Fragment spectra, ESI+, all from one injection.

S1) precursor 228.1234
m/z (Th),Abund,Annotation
228.121,0.149,C11H18NO4+ precursor
211.108,0.066,
210.148,0.033,
210.110,0.039,
210.076,0.043,
182.116,0.025,
182.081,0.055,C9H12NO3+ loss of C2H6O
168.066,0.043,C8H10NO3+ loss of C3H8O
156.102,0.215,C8H14NO2+ loss of C3H4O2
154.087,0.020,
141.102,0.060,
136.076,0.025,
99.044,1.000,C5H7O2+
C11H18NO4+; most likely C11H17NO4 as [M+H]+. No structure assigned. (p = 0.70). Observed at 2.4 min.

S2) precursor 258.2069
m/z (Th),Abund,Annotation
258.207,1.000,C14H28NO3+ precursor
241.108,0.035,
240.196,0.448,C14H26NO2+ loss of H2O
240.161,0.068,
240.122,0.035,
226.157,0.032,
223.132,0.018,
223.097,0.031,
222.186,0.083,C14H24NO+ loss of 2 H2O
222.151,0.016,
215.129,0.044,
212.129,0.022,
205.087,0.017,
198.112,0.023,
195.102,0.021,
191.107,0.017,
177.091,0.023,
149.096,0.023,
135.081,0.017,
121.101,0.017,
107.086,0.020,C8H11+
99.044,0.024,C5H7O2+
95.086,0.031,C7H11+
93.070,0.019,C7H9+
88.076,0.057,C4H10NO+
85.029,0.036,C4H5O2+
84.081,0.022,C5H10N+
81.070,0.030,C6H9+
C14H28NO3+; most likely C14H27NO3 as [M+H]+. No structure assigned. (p = 0.79). Observed at 4.2 min.

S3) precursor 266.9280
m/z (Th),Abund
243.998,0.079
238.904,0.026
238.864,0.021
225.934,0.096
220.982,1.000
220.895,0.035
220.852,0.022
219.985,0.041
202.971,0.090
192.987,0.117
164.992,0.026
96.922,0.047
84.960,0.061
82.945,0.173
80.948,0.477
Likely inorganic or metal-containing ion. (p = 0.80). Observed at 0.6 min.

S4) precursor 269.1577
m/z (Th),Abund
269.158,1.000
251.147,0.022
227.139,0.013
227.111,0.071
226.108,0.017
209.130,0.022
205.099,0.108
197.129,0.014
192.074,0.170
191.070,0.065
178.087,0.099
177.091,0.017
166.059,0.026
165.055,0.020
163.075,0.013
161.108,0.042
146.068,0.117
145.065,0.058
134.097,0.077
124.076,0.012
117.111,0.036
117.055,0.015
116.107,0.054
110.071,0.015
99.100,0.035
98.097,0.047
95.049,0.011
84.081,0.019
Losses from the precursor: H2O to 251.147, C3H6 to 227.111. Fragments with one fitting formula: 116.107 C6H14NO+, 98.097 C6H12N+, 95.049 C6H7O+, 84.081 C5H10N+. Observed at 3.3 min.

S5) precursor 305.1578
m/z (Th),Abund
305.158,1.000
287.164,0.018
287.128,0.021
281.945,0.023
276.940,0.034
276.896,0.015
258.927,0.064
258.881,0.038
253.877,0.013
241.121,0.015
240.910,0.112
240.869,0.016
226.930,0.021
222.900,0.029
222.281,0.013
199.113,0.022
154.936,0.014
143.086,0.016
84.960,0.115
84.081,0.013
Fragments with one fitting formula: 143.086 C11H11+, 84.081 C5H10N+. Observed at 0.8 min.

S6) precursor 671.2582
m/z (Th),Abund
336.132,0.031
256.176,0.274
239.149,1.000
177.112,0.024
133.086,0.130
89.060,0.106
Fragments with one fitting formula: 89.060 C4H9O2+. Observed at 1.9 min.

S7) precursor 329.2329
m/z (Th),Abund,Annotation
311.133,0.163,
293.210,0.314,
275.201,0.554,C18H27O2+ loss of 3 H2O
269.081,1.000,
237.149,0.194,
227.071,0.844,
159.117,0.167,C12H15+
158.977,0.257,
149.096,0.221,C10H13O+
147.117,0.218,C11H15+
145.101,0.235,C11H13+
133.101,0.220,
131.086,0.179,C10H11+
125.096,0.683,C8H13O+
123.081,0.144,C8H11O+
121.101,0.308,C9H13+
119.086,0.238,C9H11+
111.081,0.204,C7H11O+
109.101,0.238,C8H13+
107.086,0.317,C8H11+
105.070,0.255,C8H9+
95.086,0.339,C7H11+
95.049,0.241,C6H7O+
93.070,0.330,C7H9+
91.054,0.145,C7H7+
83.086,0.243,C6H11+
81.070,0.400,C6H9+
79.055,0.158,C6H7+
Ion formula C18H33O5+; adduct and structure open. (p = 1.00). Observed at 5.7 min.

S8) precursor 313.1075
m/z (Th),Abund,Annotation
313.109,0.259,C18H17O5+ precursor
295.203,0.213,
295.154,0.071,
295.097,1.000,C18H15O4+ loss of H2O
277.144,0.069,
277.086,0.934,C18H13O3+ loss of 2 H2O
267.102,0.106,C17H15O3+ loss of CH2O2
259.134,0.060,
259.076,0.178,C18H11O2+ loss of 3 H2O
249.148,0.061,
249.091,0.460,C17H13O2+ loss of CH2O2 + H2O
231.138,0.087,
231.081,0.237,C17H11O+ loss of CH6O4
221.098,0.126,
219.084,0.064,
173.060,0.093,C11H9O2+
166.087,0.079,
147.044,0.065,C9H7O2+
145.065,0.087,C10H9O+
121.101,0.058,
119.086,0.064,C9H11+
107.086,0.076,C8H11+
107.049,0.767,C7H7O+
105.070,0.063,C8H9+
95.086,0.070,C7H11+
95.049,0.070,C6H7O+
93.070,0.068,C7H9+
81.070,0.076,C6H9+
Ion formula C18H17O5+; adduct and structure open. A better scan would help confirm this. (p = 0.98). Observed at 5.7 min.

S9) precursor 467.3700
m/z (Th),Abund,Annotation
467.370,0.336,C23H51N2O7+ precursor
334.260,0.072,C17H36NO5+
276.218,0.737,C14H30NO4+
218.176,1.000,C11H24NO3+
200.165,0.032,
160.134,0.151,C8H18NO2+
142.123,0.270,C8H16NO+
124.112,0.032,
102.092,0.031,
98.984,0.025,
98.097,0.029,
84.081,0.086,C5H10N+
Best ion formula, uncertain: C23H51N2O7+. (p = 0.66). Observed at 4.9 min.

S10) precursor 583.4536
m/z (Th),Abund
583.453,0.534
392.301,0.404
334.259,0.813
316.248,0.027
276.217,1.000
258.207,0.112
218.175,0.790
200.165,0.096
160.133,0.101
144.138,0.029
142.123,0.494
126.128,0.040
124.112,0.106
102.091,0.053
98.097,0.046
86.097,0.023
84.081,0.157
Fragments with one fitting formula: 160.133 C8H18NO2+, 142.123 C8H16NO+, 124.112 C8H14N+, 102.091 C5H12NO+, 84.081 C5H10N+. Often a marker: 84.081 (lysine or pipecolate immonium); isomers are possible. Ranked ion formulas (unconfirmed): C29H63N2O9+ (100% of fragment height). Observed at 5.9 min.

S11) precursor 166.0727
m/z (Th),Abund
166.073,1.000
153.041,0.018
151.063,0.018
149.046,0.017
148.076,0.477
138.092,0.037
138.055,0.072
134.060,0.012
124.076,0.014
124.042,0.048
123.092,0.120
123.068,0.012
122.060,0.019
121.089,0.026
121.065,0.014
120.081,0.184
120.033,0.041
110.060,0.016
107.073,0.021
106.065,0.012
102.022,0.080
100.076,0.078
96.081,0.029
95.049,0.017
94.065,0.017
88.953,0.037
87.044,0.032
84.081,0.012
Best ion formula, uncertain: C6H8N5O+. This spectrum alone may not be enough to confirm it. Observed at 0.9 min.

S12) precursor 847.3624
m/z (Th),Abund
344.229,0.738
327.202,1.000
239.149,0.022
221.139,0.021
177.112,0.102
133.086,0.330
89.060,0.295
Fragments with one fitting formula: 89.060 C4H9O2+. Often a marker: 89.060 (polyethylene glycol unit); isomers are possible. Observed at 2.9 min.

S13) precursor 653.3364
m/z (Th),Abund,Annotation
653.337,1.000,C28H54NaO15+ precursor
488.690,0.015,
392.880,0.013,
357.813,0.014,
198.076,0.056,
196.098,0.022,
180.067,0.034,
177.112,0.027,C8H17O4+
148.076,0.019,
137.060,0.014,C8H9O2+
134.090,0.026,
133.086,0.121,
124.076,0.014,
123.871,0.013,
90.063,0.027,
89.060,0.203,C4H9O2+
87.044,0.031,C4H7O2+
84.081,0.017,
C28H54NaO15+; most likely C28H54O15 as [M+Na]+. No structure assigned. This ion alone may not settle the call. (p = 0.90). Observed at 4.6 min.

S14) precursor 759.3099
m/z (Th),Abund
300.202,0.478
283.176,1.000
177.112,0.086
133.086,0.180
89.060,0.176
Fragments with one fitting formula: 89.060 C4H9O2+. Often a marker: 89.060 (polyethylene glycol unit); isomers are possible. Observed at 2.5 min.

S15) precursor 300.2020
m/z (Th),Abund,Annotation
283.176,0.488,C12H27O7+ loss of NH3
282.140,0.030,
282.108,0.029,
257.093,0.043,
256.149,0.046,
239.149,0.036,
228.077,0.047,
211.090,0.061,
177.113,0.188,
170.064,0.082,
162.022,0.268,
153.038,0.054,
148.043,0.031,
133.086,0.593,
130.050,0.067,
128.071,0.029,
125.006,0.097,
124.076,0.145,
117.048,0.324,
116.071,0.057,
110.060,0.029,
95.049,0.041,C6H7O+
89.060,1.000,C4H9O2+
88.022,0.112,
87.044,0.036,
85.076,0.157,
85.029,0.061,C4H5O2+
84.081,0.041,
Tentatively Hexaethylene glycol, OCCOCCOCCOCCOCCOCCO (C12H26O7, [M+NH4]+). (p = 0.57). Observed at 1.2 min.
Structure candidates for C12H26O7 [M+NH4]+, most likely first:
57% Hexaethylene glycol, OCCOCCOCCOCCOCCOCCO
43% other

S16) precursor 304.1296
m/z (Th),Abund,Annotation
241.097,0.050,C14H13N2O2+ loss of CH5NO2
213.103,0.028,
175.087,0.059,C10H11N2O+
158.060,0.114,C10H8NO+
147.077,0.164,C5H11N2O3+
130.065,1.000,C9H8N+ indolylmethyl (quinolinium)
130.051,0.164,C5H8NO3+
129.066,0.128,C5H9N2O2+
101.071,0.027,
84.045,0.049,C4H6NO+
83.061,0.032,
Likely indol-3-ylacetylglutamine, NC(=O)CCC(NC(=O)Cc1c[nH]c2ccccc12)C(=O)O (C15H17N3O4, [M+H]+). Likely class: Carboxylic acids and derivatives. (p = 0.72). Observed at 3.9 min.
Structure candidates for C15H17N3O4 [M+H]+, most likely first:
72% indol-3-ylacetylglutamine, NC(=O)CCC(NC(=O)Cc1c[nH]c2ccccc12)C(=O)O
28% other

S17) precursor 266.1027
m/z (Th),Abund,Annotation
266.103,0.033,C13H16NO5+ precursor
248.165,0.034,
248.129,0.026,
248.092,0.033,
220.097,0.036,
195.092,0.103,
148.061,0.208,C5H10NO4+
134.072,1.000,
130.050,0.582,C5H8NO3+
102.055,0.117,C4H8NO2+
91.054,0.215,C7H7+
84.045,0.187,C4H6NO+
C13H16NO5+; most likely C13H15NO5 as [M+H]+. No structure assigned. Likely class: Carboxylic acids and derivatives. (p = 1.00). Observed at 4.1 min.
Structure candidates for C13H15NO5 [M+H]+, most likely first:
14% N-Phenylacetylglutamic acid, O=C(O)CCC(NC(=O)Cc1ccccc1)C(=O)O
86% other

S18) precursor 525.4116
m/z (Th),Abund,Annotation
525.412,0.519,C26H57N2O8+ precursor
392.301,0.060,C20H42NO6+
334.259,0.589,C17H36NO5+
276.218,1.000,C14H30NO4+
258.207,0.041,C14H28NO3+
218.176,0.929,C11H24NO3+
200.165,0.062,C11H22NO2+
160.134,0.192,C8H18NO2+
142.123,0.462,C8H16NO+
124.112,0.063,C8H14N+
102.092,0.042,C5H12NO+
98.097,0.041,C6H12N+
84.081,0.126,C5H10N+
C26H57N2O8+; most likely C26H56N2O8 as [M+H]+. No structure assigned. Likely class: Organooxygen compounds. (p = 0.80). Observed at 5.6 min.
Structure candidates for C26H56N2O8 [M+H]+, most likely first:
48% CC(O)COC(C)CN(CCN(CC(C)OCC(C)O)CC(C)OCC(C)O)CC(C)OCC(C)O
4% CC(CO)OCC(C)N(CCN(CC(C)OC(C)CO)C(C)COC(C)CO)CC(C)OC(C)CO
48% other

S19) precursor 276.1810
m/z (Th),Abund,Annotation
276.181,0.420,C13H26NO5+ precursor
258.172,0.021,
187.097,1.000,C9H15O4+ loss of C4H11NO
169.086,0.065,
143.070,0.068,C7H11O3+
130.086,0.027,
125.060,0.030,
112.076,0.027,
97.065,0.023,
85.029,0.060,C4H5O2+
Best ion formula, uncertain: C13H26NO5+. This spectrum alone may not be enough to confirm it. (p = 0.71). Observed at 2.6 min.

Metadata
Source given for the study: environmental samples
MS platform: Q Exactive
Study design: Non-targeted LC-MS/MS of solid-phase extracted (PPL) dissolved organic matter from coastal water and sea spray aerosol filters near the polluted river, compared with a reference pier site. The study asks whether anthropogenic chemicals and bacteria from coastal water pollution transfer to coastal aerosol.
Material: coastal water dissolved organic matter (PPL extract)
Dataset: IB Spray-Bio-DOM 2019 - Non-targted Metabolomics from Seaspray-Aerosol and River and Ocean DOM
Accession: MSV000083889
